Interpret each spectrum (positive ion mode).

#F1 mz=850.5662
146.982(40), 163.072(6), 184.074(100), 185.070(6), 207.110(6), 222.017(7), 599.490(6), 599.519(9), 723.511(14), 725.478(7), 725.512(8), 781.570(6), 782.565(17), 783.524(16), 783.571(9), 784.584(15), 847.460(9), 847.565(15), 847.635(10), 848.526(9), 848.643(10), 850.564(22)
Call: Tentatively the lipid PS 41:6 (C47H80NO10P, [M+H]+). This scan alone may not settle the call. Observed at 7.9 min.
Annotated peaks: 850.564 = precursor | 725.478 = C40H70O9P+

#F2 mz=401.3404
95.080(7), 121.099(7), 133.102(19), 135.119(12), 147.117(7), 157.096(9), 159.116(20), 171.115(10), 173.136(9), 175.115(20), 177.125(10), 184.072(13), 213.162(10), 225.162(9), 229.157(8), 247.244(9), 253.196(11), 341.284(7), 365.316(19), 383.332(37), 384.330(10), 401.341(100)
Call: Neutral losses: H2O to 383.332. Low-mass fragments fit 147.117 C11H15+. No formula scored well. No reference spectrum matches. Observed at 8.0 min.

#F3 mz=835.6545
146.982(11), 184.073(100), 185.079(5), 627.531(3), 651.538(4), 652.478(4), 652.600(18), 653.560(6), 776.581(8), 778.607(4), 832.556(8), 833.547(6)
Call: Tentative composition C45H92N2O9P+. Observed at 8.2 min.
Annotated peaks: 776.581 = C42H83NO9P+ (C3H9N lost)

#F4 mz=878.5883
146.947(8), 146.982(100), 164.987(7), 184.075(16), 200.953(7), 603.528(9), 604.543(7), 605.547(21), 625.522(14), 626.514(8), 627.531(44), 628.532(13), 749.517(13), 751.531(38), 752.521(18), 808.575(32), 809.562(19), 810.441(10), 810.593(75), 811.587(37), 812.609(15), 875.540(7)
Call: Tentative composition C47H86NNaO10P+. Another ion of the same compound would help confirm this. Observed at 8.3 min.
Annotated peaks: 146.982 = C2H5NaO4P+

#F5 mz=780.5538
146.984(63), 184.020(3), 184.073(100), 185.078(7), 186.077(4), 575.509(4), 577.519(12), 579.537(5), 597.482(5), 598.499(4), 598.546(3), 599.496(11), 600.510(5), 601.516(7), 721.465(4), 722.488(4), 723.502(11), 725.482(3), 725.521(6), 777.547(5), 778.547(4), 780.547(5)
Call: Ion C44H79NO8P+, likely [M+H]+ of C44H78NO8P; structure open. Class: Glycerophospholipids. This scan alone may not settle the call. Observed at 8.5 min.
Annotated peaks: 780.547 = precursor | 723.502 = C41H72O8P+ (C3H7N lost) | 579.537 = C37H71O4+ | 577.519 = C37H69O4+ | 146.984 = C4H4O4P+

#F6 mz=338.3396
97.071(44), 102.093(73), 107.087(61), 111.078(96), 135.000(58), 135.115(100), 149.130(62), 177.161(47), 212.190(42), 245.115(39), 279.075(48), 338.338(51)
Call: Tentative composition C22H44NO+. This scan alone may not settle the call. Some main peaks are unassigned, so the spectrum may be mixed. Observed at 8.8 min.

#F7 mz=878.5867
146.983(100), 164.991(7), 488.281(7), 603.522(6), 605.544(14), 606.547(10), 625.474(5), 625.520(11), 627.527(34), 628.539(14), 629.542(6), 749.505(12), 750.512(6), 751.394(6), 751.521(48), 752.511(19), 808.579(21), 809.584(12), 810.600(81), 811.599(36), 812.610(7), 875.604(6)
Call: Tentative composition C47H86NNaO10P+. Another ion of the same compound would help confirm this. Observed at 8.8 min.

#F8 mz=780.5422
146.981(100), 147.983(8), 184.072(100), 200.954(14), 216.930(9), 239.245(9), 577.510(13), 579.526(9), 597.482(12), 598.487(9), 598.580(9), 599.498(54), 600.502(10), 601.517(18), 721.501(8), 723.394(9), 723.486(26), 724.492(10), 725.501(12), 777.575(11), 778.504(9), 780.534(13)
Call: Tentative composition C42H80NNaO8P+. Class: Glycerophospholipids. This scan alone may not settle the call. Observed at 8.9 min.
Annotated peaks: 723.486 = C39H73NaO8P+ (C3H7N lost) | 598.580 = C37H76NO4+ | 200.954 = C4H3NaO6P+ | 146.981 = C2H5NaO4P+

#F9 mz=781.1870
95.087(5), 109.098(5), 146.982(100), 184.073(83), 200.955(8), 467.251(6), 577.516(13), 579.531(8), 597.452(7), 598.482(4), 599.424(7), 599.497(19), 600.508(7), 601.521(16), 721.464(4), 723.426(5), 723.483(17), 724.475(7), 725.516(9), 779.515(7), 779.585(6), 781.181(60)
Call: Reads as siloxane background ion. This scan alone may not settle the call. Observed at 9.0 min.

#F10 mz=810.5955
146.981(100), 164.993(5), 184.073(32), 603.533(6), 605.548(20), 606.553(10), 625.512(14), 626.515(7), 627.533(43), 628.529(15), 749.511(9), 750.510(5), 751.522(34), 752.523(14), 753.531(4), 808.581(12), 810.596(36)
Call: Ion formula C46H85NO8P+; adduct and structure open. Class: Glycerophospholipids. This scan alone may not settle the call. Observed at 9.1 min.
Annotated peaks: 810.596 = precursor | 751.522 = C43H76O8P+ (C3H9N lost) | 628.529 = C40H70NO4+ | 627.533 = C41H71O4+ | 625.512 = C34H74O7P+ | 605.548 = C39H73O4+ | 603.533 = C39H71O4+ | 164.993 = C4H6O5P+

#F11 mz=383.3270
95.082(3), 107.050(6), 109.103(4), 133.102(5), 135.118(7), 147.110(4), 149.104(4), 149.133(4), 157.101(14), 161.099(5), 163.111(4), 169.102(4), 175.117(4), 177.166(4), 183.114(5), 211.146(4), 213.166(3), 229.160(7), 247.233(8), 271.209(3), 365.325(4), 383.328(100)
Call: Tentative composition C27H43O+. This scan alone may not settle the call. Observed at 9.1 min.
Annotated peaks: 383.328 = precursor | 229.160 = C16H21O+ | 213.166 = C16H21+ | 211.146 = C16H19+ | 169.102 = C13H13+ | 163.111 = C11H15O+ | 157.101 = C12H13+ | 149.133 = C11H17+ | 135.118 = C10H15+ | 133.102 = C10H13+ | 107.050 = C7H7O+

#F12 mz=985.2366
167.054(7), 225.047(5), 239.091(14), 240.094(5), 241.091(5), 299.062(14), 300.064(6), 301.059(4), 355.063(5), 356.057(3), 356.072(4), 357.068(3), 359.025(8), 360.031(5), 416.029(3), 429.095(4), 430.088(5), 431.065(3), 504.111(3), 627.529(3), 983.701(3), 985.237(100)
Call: Reads as siloxane background ion. Observed at 9.1 min.

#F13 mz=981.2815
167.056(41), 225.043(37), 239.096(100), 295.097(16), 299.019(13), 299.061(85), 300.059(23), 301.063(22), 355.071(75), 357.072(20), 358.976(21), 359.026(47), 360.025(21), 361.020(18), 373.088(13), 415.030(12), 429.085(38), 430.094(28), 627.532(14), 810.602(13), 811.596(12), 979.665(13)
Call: Reads as siloxane background ion. Observed at 9.1 min.

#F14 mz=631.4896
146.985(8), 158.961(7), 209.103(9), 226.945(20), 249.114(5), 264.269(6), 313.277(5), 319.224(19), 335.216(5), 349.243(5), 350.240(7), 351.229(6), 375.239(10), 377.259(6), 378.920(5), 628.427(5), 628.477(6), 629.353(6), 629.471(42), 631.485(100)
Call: Ion formula C37H68NaO6+; adduct and structure open. This scan alone may not settle the call. Observed at 9.3 min.

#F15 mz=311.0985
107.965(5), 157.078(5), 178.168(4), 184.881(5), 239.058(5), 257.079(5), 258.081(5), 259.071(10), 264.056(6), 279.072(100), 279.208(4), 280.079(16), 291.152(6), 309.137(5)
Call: [M+H]+ of C15H13F3N2O2; best candidate, uncertain: COC(=O)c1cccnc1Nc1cccc(C(F)(F)F)c1C. Observed at 9.3 min.
Annotated peaks: 279.072 = C14H10F3N2O+ (CH4O lost) | 259.071 = C11H10F3N2O2+ (C4H4 lost) | 257.079 = C13H12F3O2+ (C2H2N2 lost)
Candidates for C15H13F3N2O2 [M+H]+, with the chance of each: COC(=O)c1cccnc1Nc1cccc(C(F)(F)F)c1C 0.68 | not listed 0.32

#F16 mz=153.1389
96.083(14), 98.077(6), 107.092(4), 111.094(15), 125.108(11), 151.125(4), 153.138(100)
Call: Tentative composition C9H17N2+. Observed at 9.3 min.

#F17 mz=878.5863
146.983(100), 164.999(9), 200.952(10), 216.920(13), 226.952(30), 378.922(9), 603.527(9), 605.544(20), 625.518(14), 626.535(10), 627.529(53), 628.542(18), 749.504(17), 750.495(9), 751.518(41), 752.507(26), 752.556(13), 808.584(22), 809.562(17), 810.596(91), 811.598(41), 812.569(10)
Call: Tentative composition C47H86NNaO10P+. Another ion of the same compound would help confirm this. Observed at 9.4 min.
Annotated peaks: 164.999 = C2H6NaO7+

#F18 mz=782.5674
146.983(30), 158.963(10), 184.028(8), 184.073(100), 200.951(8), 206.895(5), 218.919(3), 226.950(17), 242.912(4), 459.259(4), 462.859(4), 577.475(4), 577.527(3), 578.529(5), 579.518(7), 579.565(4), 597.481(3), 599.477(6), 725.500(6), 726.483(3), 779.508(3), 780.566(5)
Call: Probably PC 36:4, C44H80NO8P, as [M+H]+. Observed at 9.6 min.
Annotated peaks: 579.518 = C40H67O2+ | 577.475 = C36H66O3P+ | 146.983 = C4H4O4P+

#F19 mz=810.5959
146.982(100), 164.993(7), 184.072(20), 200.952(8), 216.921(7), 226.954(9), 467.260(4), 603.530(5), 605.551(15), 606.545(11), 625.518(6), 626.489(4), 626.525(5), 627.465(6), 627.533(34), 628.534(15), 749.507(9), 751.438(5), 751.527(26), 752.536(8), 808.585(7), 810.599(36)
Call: Ion formula C46H85NO8P+; adduct and structure open. Class: Glycerophospholipids. This scan alone may not settle the call. Observed at 9.6 min.
Annotated peaks: 810.599 = precursor | 751.527 = C43H76O8P+ (C3H9N lost) | 627.533 = C41H71O4+ | 626.489 = C36H69NO5P+ | 606.545 = C38H72NO4+ | 605.551 = C39H73O4+

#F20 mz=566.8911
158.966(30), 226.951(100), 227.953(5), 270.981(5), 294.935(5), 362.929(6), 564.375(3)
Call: Reads as inorganic or metal-containing ion. Observed at 9.6 min.

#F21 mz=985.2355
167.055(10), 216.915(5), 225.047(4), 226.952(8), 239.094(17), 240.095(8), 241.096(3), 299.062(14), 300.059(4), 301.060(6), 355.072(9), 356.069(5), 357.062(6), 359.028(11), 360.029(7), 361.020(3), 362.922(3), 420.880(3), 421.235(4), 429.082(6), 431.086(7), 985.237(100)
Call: Reads as siloxane background ion. Observed at 9.7 min.

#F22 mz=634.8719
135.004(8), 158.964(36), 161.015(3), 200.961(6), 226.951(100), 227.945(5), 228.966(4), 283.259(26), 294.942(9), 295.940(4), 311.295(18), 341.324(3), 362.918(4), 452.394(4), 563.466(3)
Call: Reads as inorganic or metal-containing ion. Observed at 9.8 min.

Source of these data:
Source given for the study: animalia
MS platform: maXis
Preparation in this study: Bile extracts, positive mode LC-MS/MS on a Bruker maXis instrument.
Method: positive mode LC-MS/MS, maXis
Material: bile
Data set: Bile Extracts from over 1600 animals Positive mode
